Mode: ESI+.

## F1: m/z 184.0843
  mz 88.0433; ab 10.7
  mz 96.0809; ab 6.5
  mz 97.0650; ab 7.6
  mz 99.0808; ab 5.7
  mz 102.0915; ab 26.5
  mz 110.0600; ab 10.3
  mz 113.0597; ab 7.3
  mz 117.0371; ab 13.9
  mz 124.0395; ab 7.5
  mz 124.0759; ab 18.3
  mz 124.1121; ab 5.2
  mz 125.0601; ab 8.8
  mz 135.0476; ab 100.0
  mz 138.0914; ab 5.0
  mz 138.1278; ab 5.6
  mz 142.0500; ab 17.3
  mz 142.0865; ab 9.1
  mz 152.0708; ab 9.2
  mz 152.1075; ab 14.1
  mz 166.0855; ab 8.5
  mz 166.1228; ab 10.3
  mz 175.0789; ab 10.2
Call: By mass alone: 152.0708 C8H10NO2+, 142.0865 C7H12NO2+, 142.0500 C6H8NO3+, 138.0914 C8H12NO+, 125.0601 C7H9O2+, 124.0759 C7H10NO+, 124.0395 C6H6NO2+, 113.0597 C6H9O2+, 110.0600 C6H8NO+, 102.0915 C5H12NO+. Observed at 1.3 min.

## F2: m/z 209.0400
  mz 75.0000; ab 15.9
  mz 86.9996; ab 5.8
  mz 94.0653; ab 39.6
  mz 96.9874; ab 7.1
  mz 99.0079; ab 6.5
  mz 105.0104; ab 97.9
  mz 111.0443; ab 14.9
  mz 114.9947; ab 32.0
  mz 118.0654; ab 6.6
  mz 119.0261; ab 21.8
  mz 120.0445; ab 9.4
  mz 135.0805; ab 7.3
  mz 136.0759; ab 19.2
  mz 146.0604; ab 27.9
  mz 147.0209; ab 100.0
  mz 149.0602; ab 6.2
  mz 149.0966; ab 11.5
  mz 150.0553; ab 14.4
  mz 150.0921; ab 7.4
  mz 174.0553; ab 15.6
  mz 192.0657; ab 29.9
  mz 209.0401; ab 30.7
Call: By mass alone: 118.0654 C8H8N+, 94.0653 C6H8N+. Observed at 1.6 min.

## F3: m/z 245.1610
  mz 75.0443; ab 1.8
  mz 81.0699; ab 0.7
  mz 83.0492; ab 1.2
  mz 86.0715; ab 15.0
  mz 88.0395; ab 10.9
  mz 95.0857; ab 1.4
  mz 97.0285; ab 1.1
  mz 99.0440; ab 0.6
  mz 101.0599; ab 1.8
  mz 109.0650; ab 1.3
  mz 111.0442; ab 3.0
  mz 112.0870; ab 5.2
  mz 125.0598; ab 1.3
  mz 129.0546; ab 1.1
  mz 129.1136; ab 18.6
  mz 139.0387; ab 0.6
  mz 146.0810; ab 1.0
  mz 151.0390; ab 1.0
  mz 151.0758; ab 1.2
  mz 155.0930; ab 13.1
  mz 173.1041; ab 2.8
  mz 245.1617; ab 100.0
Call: Likely formula C10H20N4O3 ([M+H]+, ion C10H21N4O3+). (p = 0.73). Observed at 1.7 min.
Peaks: 75.0443 C3H7O2+; 83.0492 C5H7O+; 86.0715 C3H8N3+; 88.0395 C3H6NO2+; 95.0857 C7H11+; 97.0285 C5H5O2+; 101.0599 C5H9O2+; 109.0650 C7H9O+; 111.0442 C6H7O2+; 112.0870 C5H10N3+; 125.0598 C7H9O2+; 129.0546 C6H9O3+; 129.1136 C5H13N4+; 146.0810 C6H12NO3+ (loss of C4H9N3); 155.0930 C6H11N4O+ (loss of C4H10O2); 173.1041 C6H13N4O2+ (loss of C4H8O); 245.1617 C10H21N4O3+ precursor

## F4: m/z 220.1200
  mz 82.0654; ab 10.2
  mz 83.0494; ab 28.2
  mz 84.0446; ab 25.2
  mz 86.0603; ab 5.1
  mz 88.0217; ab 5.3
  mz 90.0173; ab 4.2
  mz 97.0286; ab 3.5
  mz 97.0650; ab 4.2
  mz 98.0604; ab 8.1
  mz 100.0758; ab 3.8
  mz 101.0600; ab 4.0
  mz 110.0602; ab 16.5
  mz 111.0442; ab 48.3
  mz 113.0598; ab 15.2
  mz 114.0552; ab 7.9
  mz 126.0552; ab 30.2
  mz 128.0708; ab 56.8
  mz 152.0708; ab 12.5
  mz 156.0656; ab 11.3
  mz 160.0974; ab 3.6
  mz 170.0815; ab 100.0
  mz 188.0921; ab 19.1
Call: By mass alone: 152.0708 C8H10NO2+, 128.0708 C6H10NO2+, 114.0552 C5H8NO2+, 113.0598 C6H9O2+, 98.0604 C5H8NO+, 86.0603 C4H8NO+, 84.0446 C4H6NO+, 83.0494 C5H7O+, 82.0654 C5H8N+. Possible markers: 84.0446 (glutamate or glutamine fragment). Observed at 1.7 min.

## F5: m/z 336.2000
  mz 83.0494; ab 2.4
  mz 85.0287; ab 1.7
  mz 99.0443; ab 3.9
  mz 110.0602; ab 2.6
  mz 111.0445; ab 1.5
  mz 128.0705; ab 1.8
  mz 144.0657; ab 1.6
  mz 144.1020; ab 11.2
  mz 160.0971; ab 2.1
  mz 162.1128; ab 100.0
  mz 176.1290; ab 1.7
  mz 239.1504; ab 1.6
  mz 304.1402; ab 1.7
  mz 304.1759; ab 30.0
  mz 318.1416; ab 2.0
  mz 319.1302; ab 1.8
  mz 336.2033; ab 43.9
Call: By mass alone: 162.1128 C7H16NO3+, 144.1020 C7H14NO2+. Observed at 1.8 min.

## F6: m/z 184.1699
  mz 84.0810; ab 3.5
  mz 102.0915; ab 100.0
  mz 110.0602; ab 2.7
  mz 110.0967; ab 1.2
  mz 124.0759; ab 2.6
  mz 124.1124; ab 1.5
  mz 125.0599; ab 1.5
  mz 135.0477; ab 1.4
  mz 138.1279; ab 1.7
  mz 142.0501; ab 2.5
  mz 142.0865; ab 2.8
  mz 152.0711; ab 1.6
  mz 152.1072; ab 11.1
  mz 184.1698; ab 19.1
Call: Likely formula C11H21NO ([M+H]+, ion C11H22NO+). (p = 0.84). Observed at 1.8 min.
Peaks: 102.0915 C5H12NO+ (loss of C6H10); 184.1698 C11H22NO+ precursor

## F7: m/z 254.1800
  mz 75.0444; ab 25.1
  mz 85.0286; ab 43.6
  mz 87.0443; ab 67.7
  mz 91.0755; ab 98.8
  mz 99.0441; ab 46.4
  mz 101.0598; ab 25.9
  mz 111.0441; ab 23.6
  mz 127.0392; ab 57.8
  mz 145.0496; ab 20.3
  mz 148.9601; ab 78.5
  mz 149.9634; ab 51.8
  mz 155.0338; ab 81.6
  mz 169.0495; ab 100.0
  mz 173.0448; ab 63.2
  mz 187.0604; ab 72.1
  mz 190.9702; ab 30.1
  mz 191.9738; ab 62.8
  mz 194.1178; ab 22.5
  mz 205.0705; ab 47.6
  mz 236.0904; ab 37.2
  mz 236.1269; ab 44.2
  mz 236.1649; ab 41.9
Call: By mass alone: 91.0755 C4H11O2+. Observed at 2.0 min.

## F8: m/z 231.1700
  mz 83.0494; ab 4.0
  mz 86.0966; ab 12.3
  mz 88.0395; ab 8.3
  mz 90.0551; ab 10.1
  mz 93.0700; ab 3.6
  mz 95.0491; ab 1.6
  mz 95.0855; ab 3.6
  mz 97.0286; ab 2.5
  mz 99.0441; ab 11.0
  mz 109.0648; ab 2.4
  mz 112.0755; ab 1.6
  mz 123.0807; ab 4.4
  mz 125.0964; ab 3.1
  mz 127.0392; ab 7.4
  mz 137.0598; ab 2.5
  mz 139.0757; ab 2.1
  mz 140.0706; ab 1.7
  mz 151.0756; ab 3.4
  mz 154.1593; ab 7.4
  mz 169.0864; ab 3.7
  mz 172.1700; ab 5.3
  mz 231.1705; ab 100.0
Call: Best ion formula, uncertain: C11H23N2O3+. (p = 0.56). Observed at 2.2 min.
Peaks: 83.0494 C5H7O+; 86.0966 C5H12N+; 88.0395 C3H6NO2+; 90.0551 C3H8NO2+; 93.0700 C7H9+; 95.0491 C6H7O+; 95.0855 C7H11+; 97.0286 C5H5O2+; 99.0441 C5H7O2+; 109.0648 C7H9O+; 112.0755 C6H10NO+; 123.0807 C8H11O+; 125.0964 C8H13O+; 127.0392 C6H7O3+; 139.0757 C8H11O2+ (loss of C3H12N2O); 154.1593 C10H20N+ (loss of CH3NO3); 172.1700 C10H22NO+ (loss of CHNO2); 231.1705 C11H23N2O3+ precursor

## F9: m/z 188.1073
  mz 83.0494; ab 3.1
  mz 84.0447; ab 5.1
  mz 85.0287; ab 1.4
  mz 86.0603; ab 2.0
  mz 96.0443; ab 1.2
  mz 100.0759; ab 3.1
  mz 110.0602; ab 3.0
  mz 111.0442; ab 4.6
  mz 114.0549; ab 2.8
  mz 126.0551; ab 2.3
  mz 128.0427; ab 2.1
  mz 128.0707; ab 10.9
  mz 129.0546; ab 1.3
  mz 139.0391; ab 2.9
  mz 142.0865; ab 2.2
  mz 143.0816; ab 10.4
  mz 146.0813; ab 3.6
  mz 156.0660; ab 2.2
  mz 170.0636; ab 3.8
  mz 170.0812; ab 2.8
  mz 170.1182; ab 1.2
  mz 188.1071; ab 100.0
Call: Best ion formula, uncertain: C12H14NO+. Observed at 2.2 min.

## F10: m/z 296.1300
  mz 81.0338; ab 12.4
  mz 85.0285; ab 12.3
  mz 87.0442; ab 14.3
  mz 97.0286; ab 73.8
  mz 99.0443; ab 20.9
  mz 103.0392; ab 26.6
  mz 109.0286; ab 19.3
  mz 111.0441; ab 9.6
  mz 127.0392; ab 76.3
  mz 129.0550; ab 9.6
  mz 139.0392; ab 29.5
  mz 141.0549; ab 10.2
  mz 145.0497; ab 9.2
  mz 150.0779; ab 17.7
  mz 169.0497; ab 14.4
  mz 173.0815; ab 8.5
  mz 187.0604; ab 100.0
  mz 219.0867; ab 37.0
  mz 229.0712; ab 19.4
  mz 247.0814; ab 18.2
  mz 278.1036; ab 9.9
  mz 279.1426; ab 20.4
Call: By mass alone: 150.0779 C6H8N5+, 141.0549 C7H9O3+, 139.0392 C7H7O3+, 129.0550 C6H9O3+, 127.0392 C6H7O3+, 111.0441 C6H7O2+, 109.0286 C6H5O2+, 103.0392 C4H7O3+, 99.0443 C5H7O2+, 97.0286 C5H5O2+, 87.0442 C4H7O2+, 85.0285 C4H5O2+, 81.0338 C5H5O+. Observed at 2.2 min.

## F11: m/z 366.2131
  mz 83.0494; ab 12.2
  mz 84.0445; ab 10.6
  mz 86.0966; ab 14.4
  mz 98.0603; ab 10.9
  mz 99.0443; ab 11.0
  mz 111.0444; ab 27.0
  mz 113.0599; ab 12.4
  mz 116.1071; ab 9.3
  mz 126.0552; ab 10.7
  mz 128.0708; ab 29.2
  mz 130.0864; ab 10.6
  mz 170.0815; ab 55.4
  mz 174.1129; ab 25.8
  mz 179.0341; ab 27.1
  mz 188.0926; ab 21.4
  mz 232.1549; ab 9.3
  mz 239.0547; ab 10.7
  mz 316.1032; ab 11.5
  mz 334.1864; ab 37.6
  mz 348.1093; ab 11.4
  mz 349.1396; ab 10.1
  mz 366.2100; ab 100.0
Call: Neutral losses: CH4O to 334.1864. Formula candidates: C16H32NO8+ (score 0.72, explains 84%). Under C16H32NO8+: fragment formulas: 334.1864 C15H28NO7+, 232.1549 C11H22NO4+, 188.0926 C8H14NO4+, 179.0341 C9H7O4+, 174.1129 C8H16NO3+, 170.0815 C8H12NO3+, 113.0599 C6H9O2+, 111.0444 C6H7O2+, 99.0443 C5H7O2+, 83.0494 C5H7O+. Observed at 2.2 min.

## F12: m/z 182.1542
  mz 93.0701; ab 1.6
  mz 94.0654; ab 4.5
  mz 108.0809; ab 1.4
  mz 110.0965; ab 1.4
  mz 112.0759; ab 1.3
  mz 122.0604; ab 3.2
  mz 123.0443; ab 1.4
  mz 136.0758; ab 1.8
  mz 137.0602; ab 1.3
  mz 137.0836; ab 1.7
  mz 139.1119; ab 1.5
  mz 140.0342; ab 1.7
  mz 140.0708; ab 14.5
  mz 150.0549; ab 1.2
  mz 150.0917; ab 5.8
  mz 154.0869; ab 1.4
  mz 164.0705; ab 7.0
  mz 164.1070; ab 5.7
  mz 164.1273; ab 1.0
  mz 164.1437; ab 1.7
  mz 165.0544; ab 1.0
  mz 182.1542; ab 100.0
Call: Likely formula C11H19NO ([M+H]+, ion C11H20NO+). Observed at 2.4 min.

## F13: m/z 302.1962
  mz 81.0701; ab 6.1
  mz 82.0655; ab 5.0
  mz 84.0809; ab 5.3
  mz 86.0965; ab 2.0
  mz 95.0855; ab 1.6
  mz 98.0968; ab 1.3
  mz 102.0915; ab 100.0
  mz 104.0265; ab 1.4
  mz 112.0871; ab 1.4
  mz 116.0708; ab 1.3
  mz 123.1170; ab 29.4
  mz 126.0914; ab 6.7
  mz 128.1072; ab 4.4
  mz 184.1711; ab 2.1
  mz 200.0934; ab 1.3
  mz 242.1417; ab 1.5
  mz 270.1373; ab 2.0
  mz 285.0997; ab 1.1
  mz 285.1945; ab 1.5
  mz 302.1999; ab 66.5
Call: Formula candidates: C15H28NO5+ (score 0.84, explains 79%). If right, neutral C15H27NO5, [M+H]+. Under C15H28NO5+: assigned ions: 128.1072 C7H14NO+, 126.0914 C7H12NO+, 123.1170 C9H15+, 102.0915 C5H12NO+, 84.0809 C5H10N+, 82.0655 C5H8N+, 81.0701 C6H9+. Observed at 2.4 min.

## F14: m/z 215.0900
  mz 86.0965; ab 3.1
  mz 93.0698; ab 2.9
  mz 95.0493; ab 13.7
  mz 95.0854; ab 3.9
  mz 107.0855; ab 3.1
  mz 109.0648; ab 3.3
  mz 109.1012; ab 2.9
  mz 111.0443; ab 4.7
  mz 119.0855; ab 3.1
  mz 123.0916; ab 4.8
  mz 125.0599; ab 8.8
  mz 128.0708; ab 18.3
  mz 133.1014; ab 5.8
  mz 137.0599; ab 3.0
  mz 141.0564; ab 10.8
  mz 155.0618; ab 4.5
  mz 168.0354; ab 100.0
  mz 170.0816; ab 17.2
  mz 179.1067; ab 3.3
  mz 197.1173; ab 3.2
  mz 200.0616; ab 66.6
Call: By mass alone: 170.0816 C8H12NO3+, 125.0599 C7H9O2+, 95.0493 C6H7O+. Observed at 2.4 min.

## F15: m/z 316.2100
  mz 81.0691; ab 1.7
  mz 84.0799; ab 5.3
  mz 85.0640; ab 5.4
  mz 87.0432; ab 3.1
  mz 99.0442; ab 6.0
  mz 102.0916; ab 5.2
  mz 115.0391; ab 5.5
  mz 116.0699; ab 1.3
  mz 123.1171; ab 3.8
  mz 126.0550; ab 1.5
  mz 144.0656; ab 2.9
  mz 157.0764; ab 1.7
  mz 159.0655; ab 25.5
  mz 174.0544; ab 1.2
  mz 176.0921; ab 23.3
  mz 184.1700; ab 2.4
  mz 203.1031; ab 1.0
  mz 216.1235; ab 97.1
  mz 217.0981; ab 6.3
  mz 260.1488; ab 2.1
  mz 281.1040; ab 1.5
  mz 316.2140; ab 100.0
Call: By mass alone: 115.0391 C5H7O3+, 102.0916 C5H12NO+, 99.0442 C5H7O2+. Observed at 2.5 min.

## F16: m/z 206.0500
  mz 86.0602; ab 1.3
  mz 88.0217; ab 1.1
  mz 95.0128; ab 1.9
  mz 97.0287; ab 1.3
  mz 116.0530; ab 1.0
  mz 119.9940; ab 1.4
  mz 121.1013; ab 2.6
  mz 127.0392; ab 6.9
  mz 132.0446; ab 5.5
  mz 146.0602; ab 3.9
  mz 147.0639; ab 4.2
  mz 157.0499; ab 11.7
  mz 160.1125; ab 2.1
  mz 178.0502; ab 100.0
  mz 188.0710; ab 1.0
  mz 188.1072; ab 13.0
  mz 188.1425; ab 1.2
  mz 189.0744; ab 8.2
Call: By mass alone: 157.0499 C7H9O4+, 127.0392 C6H7O3+. Observed at 2.6 min.

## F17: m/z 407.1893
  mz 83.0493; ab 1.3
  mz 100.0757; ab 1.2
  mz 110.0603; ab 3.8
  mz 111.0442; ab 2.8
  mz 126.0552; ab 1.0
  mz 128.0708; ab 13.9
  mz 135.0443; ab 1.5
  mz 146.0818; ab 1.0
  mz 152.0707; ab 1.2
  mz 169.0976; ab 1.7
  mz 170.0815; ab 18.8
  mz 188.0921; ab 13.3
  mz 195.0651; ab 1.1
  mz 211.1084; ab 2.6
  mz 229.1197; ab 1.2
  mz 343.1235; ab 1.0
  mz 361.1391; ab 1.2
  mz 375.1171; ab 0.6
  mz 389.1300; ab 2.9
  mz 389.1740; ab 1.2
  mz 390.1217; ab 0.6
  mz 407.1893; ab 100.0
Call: Ion formula C16H32NaO10+; adduct and structure open. This ion alone may not settle the call. Observed at 2.7 min.

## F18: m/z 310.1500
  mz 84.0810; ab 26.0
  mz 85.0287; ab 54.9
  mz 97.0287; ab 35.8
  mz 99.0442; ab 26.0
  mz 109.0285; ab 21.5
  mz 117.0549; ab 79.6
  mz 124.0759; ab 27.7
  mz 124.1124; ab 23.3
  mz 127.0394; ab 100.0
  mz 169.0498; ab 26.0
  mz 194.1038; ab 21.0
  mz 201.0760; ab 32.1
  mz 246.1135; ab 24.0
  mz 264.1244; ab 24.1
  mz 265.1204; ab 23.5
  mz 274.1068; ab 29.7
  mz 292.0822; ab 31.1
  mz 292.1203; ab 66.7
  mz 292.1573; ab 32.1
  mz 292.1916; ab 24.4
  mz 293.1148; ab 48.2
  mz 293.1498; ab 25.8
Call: Ion formula C12H24NO8+; adduct and structure open. This scan alone may not settle the call. (p = 0.97). Observed at 2.7 min.
Peaks: 85.0287 C4H5O2+; 97.0287 C5H5O2+; 99.0442 C5H7O2+; 109.0285 C6H5O2+; 117.0549 C5H9O3+; 127.0394 C6H7O3+; 169.0498 C8H9O4+; 201.0760 C9H13O5+

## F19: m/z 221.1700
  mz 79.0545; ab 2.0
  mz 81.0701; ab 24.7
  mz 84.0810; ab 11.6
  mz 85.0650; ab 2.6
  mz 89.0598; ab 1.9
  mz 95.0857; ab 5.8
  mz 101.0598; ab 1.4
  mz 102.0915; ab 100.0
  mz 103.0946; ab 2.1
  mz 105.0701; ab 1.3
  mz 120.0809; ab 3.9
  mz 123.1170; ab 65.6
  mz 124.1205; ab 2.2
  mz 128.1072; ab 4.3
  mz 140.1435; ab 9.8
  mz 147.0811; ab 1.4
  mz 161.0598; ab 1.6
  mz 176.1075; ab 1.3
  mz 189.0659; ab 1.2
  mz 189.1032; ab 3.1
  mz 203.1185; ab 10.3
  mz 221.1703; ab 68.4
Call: By mass alone: 102.0915 C5H12NO+. Observed at 2.9 min.

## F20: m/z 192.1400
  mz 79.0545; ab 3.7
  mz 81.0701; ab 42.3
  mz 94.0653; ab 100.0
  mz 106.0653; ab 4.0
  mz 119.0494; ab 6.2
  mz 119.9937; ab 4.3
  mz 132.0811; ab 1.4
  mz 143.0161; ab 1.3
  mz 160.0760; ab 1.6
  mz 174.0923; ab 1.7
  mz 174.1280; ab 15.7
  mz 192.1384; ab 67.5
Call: Likely formula C12H17NO ([M+H]+, ion C12H18NO+). (p = 0.88). Observed at 2.9 min.
Peaks: 81.0701 C6H9+; 94.0653 C6H8N+ (loss of C6H10O); 119.0494 C8H7O+ (loss of C4H11N); 174.1280 C12H16N+ (loss of H2O); 192.1384 C12H18NO+ precursor

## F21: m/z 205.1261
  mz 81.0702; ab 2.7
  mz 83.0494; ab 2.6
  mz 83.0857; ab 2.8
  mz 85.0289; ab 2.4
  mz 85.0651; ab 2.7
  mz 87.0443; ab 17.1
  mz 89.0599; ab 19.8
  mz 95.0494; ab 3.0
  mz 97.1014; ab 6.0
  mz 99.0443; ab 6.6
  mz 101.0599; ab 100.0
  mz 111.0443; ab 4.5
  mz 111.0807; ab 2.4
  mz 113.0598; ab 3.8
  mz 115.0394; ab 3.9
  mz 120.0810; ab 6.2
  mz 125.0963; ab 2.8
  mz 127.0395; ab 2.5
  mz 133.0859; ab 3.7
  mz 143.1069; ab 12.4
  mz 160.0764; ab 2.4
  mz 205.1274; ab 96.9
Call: Best ion formula, uncertain: C10H21O2S+. (p = 0.66). Observed at 2.9 min.
Peaks: 87.0443 C4H7O2+; 97.1014 C7H13+; 99.0443 C5H7O2+; 101.0599 C5H9O2+; 143.1069 C8H15O2+ (loss of C2H6S); 205.1274 C10H21O2S+ precursor
Candidates for C10H20O2S [M+H]+, with the chance of each: 46% 3S-Mercaptohexyl butyrate, CCCC(=O)OCCC(S)CCC; 54% none of these

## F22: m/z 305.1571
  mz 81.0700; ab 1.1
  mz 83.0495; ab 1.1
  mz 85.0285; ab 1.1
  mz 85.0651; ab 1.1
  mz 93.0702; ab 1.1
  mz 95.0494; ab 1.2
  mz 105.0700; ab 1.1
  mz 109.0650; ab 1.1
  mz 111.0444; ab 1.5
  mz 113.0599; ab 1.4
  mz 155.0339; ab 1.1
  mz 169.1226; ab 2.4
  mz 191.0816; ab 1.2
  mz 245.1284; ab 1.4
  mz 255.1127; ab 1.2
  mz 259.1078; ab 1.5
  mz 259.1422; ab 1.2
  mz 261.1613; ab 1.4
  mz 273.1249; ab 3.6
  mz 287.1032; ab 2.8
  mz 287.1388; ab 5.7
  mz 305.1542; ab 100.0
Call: By mass alone: 169.1226 C10H17O2+, 113.0599 C6H9O2+, 111.0444 C6H7O2+, 109.0650 C7H9O+, 105.0700 C8H9+, 95.0494 C6H7O+, 93.0702 C7H9+, 85.0651 C5H9O+, 85.0285 C4H5O2+, 83.0495 C5H7O+, 81.0700 C6H9+. Observed at 3.0 min.

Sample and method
Source given for the study: environmental samples
MS platform: Q Exactive
Extract: solid-phase extraction (PPL)
Setting: coral reef, Moorea
Material: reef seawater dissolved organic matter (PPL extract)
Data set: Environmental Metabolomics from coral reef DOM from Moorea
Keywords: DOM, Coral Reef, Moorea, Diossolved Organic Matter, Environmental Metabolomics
